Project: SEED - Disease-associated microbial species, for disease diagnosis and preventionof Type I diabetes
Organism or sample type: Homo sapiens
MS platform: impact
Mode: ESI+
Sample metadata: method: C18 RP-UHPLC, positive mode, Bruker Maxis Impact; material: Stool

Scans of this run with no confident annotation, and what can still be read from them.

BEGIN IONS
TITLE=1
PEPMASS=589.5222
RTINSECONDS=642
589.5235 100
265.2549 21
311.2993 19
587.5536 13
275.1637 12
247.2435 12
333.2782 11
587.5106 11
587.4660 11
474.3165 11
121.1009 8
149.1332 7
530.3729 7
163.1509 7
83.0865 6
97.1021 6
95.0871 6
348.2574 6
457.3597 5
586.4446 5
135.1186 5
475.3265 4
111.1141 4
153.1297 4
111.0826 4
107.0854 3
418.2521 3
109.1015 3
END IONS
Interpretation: Best ion formula, uncertain: C38H69O4+.

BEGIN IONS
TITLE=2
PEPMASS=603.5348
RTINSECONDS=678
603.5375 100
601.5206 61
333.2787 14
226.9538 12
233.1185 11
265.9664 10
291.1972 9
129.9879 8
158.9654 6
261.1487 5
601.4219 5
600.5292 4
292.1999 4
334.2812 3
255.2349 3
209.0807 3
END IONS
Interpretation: Formula candidates: C39H71O4+, score 0.23.

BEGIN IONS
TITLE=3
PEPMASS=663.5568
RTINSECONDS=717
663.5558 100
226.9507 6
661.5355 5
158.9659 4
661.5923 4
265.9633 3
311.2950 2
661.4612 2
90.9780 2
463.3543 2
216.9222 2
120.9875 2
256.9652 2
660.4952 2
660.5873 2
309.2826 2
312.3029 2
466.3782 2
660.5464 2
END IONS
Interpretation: Likely inorganic or metal-containing ion. Confidence 0.65.
